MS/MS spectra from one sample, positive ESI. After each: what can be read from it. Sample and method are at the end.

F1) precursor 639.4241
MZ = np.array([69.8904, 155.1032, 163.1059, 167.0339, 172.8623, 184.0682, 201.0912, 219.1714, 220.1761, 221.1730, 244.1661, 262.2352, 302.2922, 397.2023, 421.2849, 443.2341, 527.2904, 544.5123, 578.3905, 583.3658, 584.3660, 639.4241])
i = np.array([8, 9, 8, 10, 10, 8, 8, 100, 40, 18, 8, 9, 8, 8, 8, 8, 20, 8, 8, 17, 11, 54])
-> Best ion formula, uncertain: C39H59O7+. Another ion of the same compound would help confirm this. Some main peaks are unassigned, so the spectrum may be mixed. It comes off at 511 s.

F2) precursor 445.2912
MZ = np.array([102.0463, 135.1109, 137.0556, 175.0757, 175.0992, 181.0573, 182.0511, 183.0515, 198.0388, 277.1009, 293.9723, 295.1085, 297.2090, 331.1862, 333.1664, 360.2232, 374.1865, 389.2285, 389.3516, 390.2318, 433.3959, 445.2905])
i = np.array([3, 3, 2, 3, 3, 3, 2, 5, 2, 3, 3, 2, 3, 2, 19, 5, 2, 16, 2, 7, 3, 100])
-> Best ion formula, uncertain: C25H42NaO5+. Another ion of the same compound would help confirm this. It comes off at 537 s.

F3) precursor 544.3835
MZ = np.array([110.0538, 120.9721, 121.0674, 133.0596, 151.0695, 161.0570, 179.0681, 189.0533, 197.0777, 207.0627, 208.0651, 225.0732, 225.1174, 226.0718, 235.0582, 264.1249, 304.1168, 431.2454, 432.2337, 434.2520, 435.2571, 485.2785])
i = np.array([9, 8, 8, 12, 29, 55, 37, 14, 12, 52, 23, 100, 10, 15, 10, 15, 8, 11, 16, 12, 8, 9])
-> Best ion formula, uncertain: C29H54NO8+. Another ion of the same compound would help confirm this. (p = 0.65). It comes off at 537 s.
Peak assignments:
  179.0681 C10H11O3+
  189.0533 C11H9O3+
  207.0627 C11H11O4+
  225.0732 C11H13O5+
  226.0718 C10H12NO5+
  235.0582 C12H11O5+

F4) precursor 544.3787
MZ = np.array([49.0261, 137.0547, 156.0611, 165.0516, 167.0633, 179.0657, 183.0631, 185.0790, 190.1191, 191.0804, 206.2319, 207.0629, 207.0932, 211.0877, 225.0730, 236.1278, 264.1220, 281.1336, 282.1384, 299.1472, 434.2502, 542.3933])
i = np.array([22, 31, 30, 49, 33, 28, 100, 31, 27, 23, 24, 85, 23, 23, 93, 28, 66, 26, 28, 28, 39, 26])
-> Best ion formula, uncertain: C29H54NO8+. A better scan would help confirm this. It comes off at 570 s.

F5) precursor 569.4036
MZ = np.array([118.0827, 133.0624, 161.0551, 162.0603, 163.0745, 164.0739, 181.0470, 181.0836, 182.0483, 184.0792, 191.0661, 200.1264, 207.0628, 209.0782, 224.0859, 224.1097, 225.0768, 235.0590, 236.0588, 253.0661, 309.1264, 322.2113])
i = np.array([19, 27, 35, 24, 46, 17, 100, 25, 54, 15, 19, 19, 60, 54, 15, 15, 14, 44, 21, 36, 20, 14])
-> Best ion formula, uncertain: C32H57O8+. Another ion of the same compound would help confirm this. Some main peaks are unassigned, so the spectrum may be mixed. It comes off at 578 s.

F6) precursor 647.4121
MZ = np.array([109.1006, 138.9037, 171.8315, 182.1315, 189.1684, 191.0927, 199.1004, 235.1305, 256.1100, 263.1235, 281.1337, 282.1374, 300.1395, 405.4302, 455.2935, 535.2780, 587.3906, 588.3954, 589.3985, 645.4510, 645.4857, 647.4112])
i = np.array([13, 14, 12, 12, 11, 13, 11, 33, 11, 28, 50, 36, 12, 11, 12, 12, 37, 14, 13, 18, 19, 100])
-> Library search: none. No confident formula. Precursor loses C2H4O2 to 587.3906. Small ions: 109.1006 C8H13+. It comes off at 599 s.

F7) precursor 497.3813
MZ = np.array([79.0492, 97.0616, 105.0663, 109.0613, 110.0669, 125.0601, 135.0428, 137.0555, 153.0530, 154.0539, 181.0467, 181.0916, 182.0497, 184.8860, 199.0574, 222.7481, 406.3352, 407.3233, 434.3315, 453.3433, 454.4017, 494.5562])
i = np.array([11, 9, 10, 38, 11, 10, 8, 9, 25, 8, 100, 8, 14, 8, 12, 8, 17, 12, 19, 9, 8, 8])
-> Best ion formula, uncertain: C29H53O6+. Another ion of the same compound would help confirm this. Some main peaks are unassigned, so the spectrum may be mixed. It comes off at 628 s.

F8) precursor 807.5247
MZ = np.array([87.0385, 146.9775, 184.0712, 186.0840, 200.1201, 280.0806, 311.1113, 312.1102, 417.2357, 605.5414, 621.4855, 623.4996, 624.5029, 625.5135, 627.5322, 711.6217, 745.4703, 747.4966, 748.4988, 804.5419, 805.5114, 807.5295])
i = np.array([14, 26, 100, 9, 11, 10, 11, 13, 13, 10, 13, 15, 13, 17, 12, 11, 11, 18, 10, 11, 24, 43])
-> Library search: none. No confident formula. Precursor loses C2H4O2 to 747.4966. It comes off at 639 s.

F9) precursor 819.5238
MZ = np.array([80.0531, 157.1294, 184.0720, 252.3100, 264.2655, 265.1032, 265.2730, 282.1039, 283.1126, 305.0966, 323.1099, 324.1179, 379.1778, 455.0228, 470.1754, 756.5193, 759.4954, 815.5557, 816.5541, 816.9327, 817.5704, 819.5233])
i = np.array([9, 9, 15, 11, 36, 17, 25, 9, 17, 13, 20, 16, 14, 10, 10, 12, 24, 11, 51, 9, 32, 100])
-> Best ion formula, uncertain: C44H76NaO12+. A better scan would help confirm this. It comes off at 648 s.

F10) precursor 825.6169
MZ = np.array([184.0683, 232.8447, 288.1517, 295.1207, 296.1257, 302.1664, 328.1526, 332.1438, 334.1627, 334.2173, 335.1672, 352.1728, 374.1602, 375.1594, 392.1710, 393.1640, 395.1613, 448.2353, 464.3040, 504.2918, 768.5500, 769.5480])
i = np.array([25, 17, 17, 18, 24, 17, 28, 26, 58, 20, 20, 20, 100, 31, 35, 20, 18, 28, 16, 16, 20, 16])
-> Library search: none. No confident formula. Precursor loses C4H8 to 769.5480. It comes off at 664 s.

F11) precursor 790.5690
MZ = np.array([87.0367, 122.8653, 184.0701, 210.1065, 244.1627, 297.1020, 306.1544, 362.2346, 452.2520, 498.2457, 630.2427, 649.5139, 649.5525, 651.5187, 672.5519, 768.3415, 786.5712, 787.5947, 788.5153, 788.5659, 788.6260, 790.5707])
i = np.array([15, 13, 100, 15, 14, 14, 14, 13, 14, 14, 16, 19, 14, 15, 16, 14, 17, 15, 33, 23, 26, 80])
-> Best ion formula, uncertain: C46H81NO7P+. A better scan would help confirm this. It comes off at 733 s.

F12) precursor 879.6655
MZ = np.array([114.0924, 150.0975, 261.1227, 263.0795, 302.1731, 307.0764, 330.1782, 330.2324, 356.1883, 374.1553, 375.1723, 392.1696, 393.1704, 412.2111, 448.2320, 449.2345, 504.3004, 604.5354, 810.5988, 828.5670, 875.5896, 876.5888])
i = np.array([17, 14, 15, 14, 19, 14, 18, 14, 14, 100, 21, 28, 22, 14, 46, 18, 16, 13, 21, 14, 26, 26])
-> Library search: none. No confident formula. Small ions: 114.0924 C6H12NO+. It comes off at 756 s.

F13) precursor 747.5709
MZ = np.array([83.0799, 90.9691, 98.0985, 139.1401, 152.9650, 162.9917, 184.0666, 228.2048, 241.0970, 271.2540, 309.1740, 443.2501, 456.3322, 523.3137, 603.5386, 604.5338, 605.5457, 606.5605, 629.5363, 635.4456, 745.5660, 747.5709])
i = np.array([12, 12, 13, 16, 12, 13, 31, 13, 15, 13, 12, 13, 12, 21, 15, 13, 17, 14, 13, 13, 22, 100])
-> Best ion formula, uncertain: C43H80NaO8+. Another ion of the same compound would help confirm this. It comes off at 767 s.

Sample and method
Source given for the study: Homo sapiens
Acquired on: maXis
Preparation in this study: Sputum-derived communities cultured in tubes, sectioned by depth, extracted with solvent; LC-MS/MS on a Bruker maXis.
This injection: material: sputum culture section
Project: 3D WinCF Tubes
Tags: cystic fibrosis
Repository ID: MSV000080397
